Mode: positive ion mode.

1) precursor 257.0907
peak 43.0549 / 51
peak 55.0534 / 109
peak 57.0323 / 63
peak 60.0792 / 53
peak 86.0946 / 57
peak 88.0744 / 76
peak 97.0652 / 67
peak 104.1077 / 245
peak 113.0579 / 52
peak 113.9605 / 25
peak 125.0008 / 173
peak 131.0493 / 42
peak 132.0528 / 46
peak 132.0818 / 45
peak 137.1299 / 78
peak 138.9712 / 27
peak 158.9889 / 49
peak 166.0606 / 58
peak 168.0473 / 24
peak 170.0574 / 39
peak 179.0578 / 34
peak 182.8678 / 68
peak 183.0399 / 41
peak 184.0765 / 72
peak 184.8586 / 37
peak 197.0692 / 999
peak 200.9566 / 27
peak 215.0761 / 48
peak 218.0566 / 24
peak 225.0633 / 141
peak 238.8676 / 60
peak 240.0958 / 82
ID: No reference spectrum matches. No confident formula. Mass differences fit CH4O to 225.0633, C2H4O2 to 197.0692. Fragments with one fitting formula: 104.1077 C5H14NO+, 88.0744 C4H10NO+, 57.0323 C3H5O+, 55.0534 C4H7+, 43.0549 C3H7+.

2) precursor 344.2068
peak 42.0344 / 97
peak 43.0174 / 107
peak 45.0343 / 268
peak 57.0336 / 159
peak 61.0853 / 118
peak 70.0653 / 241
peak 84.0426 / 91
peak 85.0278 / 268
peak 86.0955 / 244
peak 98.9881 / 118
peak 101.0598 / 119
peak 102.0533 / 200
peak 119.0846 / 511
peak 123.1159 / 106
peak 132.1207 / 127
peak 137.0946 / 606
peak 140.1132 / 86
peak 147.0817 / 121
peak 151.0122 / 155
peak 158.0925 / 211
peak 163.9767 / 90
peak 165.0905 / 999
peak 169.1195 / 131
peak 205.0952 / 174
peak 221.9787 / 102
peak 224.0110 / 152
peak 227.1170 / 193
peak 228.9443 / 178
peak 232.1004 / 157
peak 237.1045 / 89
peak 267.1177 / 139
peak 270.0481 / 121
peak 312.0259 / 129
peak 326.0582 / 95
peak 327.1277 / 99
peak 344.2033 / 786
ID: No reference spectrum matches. No confident formula. Fragments with one fitting formula: 86.0955 C5H12N+, 70.0653 C4H8N+, 57.0336 C3H5O+, 45.0343 C2H5O+, 43.0174 C2H3O+, 42.0344 C2H4N+.

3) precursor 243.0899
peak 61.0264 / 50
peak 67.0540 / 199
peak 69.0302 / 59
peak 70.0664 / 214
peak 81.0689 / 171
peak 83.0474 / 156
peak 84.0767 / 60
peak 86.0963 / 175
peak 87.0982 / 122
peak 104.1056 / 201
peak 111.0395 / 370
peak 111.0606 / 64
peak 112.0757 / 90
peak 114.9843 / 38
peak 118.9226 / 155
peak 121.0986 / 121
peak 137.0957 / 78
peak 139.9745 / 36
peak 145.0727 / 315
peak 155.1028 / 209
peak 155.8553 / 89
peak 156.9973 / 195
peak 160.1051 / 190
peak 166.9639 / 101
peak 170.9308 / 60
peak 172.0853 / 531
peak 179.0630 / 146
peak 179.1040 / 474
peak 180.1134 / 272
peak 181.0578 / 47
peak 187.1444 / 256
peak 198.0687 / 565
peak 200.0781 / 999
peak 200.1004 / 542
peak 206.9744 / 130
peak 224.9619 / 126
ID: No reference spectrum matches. No confident formula. Mass differences fit CH3NO to 198.0687. Fragments with one fitting formula: 86.0963 C5H12N+, 67.0540 C5H7+.

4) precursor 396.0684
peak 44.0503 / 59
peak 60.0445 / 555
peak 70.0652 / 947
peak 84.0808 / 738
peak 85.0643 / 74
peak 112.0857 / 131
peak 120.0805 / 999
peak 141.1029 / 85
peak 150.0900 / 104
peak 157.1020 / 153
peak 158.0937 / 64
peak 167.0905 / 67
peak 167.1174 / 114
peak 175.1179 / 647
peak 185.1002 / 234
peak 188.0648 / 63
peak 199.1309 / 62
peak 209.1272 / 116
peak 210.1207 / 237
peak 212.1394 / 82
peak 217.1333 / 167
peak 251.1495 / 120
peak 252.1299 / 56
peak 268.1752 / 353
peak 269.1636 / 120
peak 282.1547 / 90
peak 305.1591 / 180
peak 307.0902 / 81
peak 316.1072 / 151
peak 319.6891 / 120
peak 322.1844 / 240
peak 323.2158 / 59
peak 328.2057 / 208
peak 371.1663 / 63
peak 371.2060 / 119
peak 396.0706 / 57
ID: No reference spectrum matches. Ranked ion formulas (unconfirmed): C16H18N3O5S2+, score 0.17. Fragments with one fitting formula: 157.1020 C12H13+, 141.1029 C7H13N2O+, 120.0805 C8H10N+, 84.0808 C5H10N+, 70.0652 C4H8N+, 60.0445 C2H6NO+, 44.0503 C2H6N+.

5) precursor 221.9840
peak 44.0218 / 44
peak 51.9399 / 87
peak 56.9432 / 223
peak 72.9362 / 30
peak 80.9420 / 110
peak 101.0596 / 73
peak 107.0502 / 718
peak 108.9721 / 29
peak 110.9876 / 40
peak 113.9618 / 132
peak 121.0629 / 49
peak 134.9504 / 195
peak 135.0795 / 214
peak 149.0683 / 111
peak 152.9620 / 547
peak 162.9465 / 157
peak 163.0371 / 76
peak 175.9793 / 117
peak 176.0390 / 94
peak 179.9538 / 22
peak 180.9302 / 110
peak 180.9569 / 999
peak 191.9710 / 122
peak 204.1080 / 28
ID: Best ion formula, uncertain: C7H7NNaO2P2+. (p = 0.54).
Fragment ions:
180.9569 = C5H4NaO2P2+ (C2H3N lost)

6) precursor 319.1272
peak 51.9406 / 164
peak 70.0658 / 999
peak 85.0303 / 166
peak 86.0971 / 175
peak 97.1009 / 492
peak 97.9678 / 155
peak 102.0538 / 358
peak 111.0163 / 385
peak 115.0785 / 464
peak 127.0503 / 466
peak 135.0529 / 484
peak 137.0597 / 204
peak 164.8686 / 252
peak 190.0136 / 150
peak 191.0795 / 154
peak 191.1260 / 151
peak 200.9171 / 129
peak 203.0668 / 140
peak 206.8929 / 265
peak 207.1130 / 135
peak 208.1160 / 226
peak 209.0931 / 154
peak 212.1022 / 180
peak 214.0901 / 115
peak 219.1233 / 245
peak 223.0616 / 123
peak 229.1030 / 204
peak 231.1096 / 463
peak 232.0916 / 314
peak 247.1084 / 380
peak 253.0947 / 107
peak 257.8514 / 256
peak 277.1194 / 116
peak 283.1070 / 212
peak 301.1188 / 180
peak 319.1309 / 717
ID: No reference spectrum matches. No confident formula. Mass differences fit 2 H2O to 283.1070. Fragments with one fitting formula: 102.0538 C4H8NO2+, 97.1009 C7H13+, 86.0971 C5H12N+, 70.0658 C4H8N+.

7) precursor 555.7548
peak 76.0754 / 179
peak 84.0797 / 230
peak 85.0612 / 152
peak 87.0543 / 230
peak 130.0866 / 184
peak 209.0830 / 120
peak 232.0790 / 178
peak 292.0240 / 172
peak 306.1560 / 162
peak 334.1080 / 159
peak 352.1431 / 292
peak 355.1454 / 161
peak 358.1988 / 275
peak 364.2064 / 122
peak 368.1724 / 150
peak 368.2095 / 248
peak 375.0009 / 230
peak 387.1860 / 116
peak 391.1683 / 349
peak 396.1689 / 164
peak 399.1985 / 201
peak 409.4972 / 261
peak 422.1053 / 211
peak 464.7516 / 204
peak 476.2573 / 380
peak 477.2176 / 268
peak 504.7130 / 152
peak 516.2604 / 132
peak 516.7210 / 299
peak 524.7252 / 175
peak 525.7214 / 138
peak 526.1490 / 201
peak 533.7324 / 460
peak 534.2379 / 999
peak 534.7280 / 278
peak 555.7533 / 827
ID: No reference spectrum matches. No confident formula. Fragments with one fitting formula: 130.0866 C6H12NO2+, 87.0543 C3H7N2O+, 84.0797 C5H10N+, 76.0754 C3H10NO+.

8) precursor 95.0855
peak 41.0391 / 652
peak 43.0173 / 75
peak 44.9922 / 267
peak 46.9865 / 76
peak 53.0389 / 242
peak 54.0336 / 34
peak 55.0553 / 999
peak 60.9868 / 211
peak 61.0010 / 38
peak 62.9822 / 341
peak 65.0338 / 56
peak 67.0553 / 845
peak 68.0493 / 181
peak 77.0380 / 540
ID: Best ion formula, uncertain: C7H11+. Possibly formed in the source. (p = 0.77).
Fragment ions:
41.0391 = C3H5+ (C4H6 lost)
53.0389 = C4H5+ (C3H6 lost)
55.0553 = C4H7+ (C3H4 lost)
67.0553 = C5H7+ (C2H4 lost)

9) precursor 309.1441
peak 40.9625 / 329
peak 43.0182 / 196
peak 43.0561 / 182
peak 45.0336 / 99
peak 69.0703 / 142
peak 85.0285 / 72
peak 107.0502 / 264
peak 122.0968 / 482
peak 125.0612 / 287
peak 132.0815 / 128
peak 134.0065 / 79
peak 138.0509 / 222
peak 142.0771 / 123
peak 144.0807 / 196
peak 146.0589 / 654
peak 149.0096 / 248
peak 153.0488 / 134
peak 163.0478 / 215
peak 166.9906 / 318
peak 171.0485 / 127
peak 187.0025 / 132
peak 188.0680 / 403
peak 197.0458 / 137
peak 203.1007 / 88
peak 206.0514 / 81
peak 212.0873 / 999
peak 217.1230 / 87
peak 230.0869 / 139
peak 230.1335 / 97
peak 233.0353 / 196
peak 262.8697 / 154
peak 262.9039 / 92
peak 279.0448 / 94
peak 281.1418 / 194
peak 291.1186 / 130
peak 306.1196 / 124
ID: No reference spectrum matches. No confident formula. Fragments with one fitting formula: 144.0807 C10H10N+, 132.0815 C9H10N+, 122.0968 C8H12N+, 85.0285 C4H5O2+, 69.0703 C5H9+, 45.0336 C2H5O+, 43.0182 C2H3O+.

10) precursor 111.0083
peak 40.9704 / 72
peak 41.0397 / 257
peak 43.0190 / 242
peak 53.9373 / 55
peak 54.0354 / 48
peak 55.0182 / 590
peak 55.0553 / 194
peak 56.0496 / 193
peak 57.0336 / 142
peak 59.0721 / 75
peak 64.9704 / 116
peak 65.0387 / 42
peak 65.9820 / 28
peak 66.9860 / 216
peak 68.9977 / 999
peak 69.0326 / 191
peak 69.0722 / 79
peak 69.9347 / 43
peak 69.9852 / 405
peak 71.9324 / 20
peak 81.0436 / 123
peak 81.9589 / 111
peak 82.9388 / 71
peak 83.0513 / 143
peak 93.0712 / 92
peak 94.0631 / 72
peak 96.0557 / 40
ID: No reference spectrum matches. No confident formula. Mass differences fit C2H2O to 68.9977. Fragments with one fitting formula: 55.0182 C3H3O+, 43.0190 C2H3O+.

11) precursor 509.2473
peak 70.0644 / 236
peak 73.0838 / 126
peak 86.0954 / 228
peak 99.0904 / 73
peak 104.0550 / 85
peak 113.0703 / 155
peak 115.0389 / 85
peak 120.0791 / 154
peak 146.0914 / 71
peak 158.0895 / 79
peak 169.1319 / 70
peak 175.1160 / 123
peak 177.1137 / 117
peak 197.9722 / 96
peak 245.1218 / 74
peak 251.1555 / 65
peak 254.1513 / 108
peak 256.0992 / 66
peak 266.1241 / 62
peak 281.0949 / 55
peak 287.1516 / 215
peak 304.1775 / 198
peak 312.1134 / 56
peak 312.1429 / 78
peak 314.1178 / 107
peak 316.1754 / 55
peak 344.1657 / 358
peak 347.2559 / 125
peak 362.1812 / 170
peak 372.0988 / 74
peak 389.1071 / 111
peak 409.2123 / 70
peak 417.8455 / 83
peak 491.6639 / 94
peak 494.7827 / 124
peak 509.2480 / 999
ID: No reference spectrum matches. No confident formula. Fragments with one fitting formula: 146.0914 C5H12N3O2+, 115.0389 C5H7O3+, 113.0703 C5H9N2O+, 99.0904 C5H11N2+, 86.0954 C5H12N+, 70.0644 C4H8N+.

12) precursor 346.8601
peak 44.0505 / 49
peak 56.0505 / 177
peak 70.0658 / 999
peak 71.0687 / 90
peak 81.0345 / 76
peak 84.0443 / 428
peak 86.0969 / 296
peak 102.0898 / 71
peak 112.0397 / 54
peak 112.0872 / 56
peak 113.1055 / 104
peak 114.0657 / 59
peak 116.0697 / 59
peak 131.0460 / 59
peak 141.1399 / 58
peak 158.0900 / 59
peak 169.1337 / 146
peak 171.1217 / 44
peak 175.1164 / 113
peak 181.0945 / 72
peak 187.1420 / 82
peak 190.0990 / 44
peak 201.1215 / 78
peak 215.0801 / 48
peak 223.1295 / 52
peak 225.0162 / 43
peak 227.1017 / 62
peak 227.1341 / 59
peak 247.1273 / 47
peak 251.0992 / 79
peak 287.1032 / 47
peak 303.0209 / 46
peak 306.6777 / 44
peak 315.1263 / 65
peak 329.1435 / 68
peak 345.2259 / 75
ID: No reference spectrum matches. No confident formula. Fragments with one fitting formula: 116.0697 C5H10NO2+, 112.0397 C5H6NO2+, 86.0969 C5H12N+, 84.0443 C4H6NO+, 81.0345 C5H5O+, 70.0658 C4H8N+, 56.0505 C3H6N+.

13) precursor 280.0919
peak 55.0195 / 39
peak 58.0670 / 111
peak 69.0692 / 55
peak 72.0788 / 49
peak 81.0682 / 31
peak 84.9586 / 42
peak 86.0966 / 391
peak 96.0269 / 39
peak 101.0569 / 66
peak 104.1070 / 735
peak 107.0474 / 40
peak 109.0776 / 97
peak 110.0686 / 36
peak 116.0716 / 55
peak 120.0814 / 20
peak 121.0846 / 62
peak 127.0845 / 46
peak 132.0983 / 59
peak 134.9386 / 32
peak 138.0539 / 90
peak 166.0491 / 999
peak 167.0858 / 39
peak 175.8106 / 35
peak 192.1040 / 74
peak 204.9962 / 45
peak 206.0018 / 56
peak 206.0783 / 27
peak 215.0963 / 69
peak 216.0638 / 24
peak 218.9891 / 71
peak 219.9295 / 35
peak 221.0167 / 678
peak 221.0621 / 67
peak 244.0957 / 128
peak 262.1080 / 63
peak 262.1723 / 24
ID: Composition C8H20NNaO6P+; not identified further. (p = 0.98).
Fragment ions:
69.0692 = C5H9+
86.0966 = C5H12N+ (C3H8NaO6P lost)
104.1070 = C5H14NO+ (C3H6NaO5P lost)
116.0716 = C5H10NO2+ (C3H10NaO4P lost)
121.0846 = C5H13O3+ (C3H7NNaO3P lost)
138.0539 = C7H8NO2+ (CH12NaO4P lost)
221.0167 = C5H11NaO6P+ (C3H9N lost)
244.0957 = C7H19NO6P+ (CHNa lost)

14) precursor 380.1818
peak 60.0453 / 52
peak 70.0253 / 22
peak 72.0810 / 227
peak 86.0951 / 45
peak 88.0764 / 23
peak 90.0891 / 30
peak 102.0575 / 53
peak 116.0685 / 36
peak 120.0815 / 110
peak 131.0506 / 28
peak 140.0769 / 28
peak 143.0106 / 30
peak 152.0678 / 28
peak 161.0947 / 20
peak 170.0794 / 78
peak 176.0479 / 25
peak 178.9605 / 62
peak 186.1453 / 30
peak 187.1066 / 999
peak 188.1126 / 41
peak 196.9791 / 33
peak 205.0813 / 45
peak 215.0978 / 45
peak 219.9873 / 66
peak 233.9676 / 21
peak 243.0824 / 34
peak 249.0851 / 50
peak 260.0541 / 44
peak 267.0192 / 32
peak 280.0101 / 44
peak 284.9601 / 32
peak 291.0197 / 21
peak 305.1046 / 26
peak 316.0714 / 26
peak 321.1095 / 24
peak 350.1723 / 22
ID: Best ion formula, uncertain: C18H26N3O6+. This scan alone may not settle the call. (p = 0.72).
Fragment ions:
60.0453 = C2H6NO+
72.0810 = C4H10N+
86.0951 = C5H12N+
120.0815 = C8H10N+
187.1066 = C8H15N2O3+ (C10H11NO3 lost)
205.0813 = C7H13N2O5+ (C11H13NO lost)
249.0851 = C12H13N2O4+ (C6H13NO2 lost)
Chance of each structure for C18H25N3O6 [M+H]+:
14% Asp-Val-Phe, CC(C)C(NC(=O)C(N)CC(=O)O)C(=O)NC(Cc1ccccc1)C(=O)O
5% Val-Asp-Phe, CC(C)C(N)C(=O)NC(CC(=O)O)C(=O)NC(Cc1ccccc1)C(=O)O
81% other

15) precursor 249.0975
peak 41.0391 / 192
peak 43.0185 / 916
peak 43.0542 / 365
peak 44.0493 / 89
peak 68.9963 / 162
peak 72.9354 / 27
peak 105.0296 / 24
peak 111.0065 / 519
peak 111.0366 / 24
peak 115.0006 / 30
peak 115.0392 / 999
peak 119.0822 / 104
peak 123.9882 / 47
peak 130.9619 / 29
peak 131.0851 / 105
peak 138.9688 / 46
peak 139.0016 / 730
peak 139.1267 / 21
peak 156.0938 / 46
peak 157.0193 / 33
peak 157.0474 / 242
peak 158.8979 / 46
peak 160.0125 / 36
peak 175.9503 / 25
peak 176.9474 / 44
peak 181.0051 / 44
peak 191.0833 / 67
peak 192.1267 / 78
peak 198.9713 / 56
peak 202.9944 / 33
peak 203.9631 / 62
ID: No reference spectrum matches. Ranked ion formulas (unconfirmed): C11H13N4O3+, score 0.74. Top candidate: [M+H]+ of C11H12N4O3. Assuming C11H13N4O3+: main product ions: 115.0392 C5H7O3+, 111.0065 C5H3O3+, 68.9963 C3HO2+, 44.0493 C2H6N+, 43.0542 C3H7+, 43.0185 C2H3O+, 41.0391 C3H5+.

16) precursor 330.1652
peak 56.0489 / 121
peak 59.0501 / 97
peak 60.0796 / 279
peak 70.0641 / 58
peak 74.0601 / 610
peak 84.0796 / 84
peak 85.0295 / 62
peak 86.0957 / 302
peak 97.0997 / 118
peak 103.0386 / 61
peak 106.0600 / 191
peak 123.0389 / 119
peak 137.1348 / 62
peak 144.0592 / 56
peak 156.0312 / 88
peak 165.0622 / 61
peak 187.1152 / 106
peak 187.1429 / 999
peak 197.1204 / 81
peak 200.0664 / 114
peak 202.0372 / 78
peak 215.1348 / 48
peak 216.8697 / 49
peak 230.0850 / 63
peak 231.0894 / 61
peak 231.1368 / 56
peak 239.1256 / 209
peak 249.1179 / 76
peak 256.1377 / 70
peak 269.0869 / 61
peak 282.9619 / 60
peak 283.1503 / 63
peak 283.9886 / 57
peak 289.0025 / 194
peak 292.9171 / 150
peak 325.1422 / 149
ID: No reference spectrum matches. Ranked ion formulas (unconfirmed): C14H24N3O6+, score 0.26. Fragments with one fitting formula: 103.0386 C4H7O3+, 97.0997 C7H13+, 86.0957 C5H12N+, 85.0295 C4H5O2+, 84.0796 C5H10N+, 74.0601 C3H8NO+, 70.0641 C4H8N+, 60.0796 C3H10N+, 59.0501 C3H7O+, 56.0489 C3H6N+.

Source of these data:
Organism or sample type: Homo sapiens
Acquired on: 6545 Q-TOF LC/MS
Dataset: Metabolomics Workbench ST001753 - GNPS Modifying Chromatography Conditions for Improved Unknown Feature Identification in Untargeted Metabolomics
Keywords: GNPS
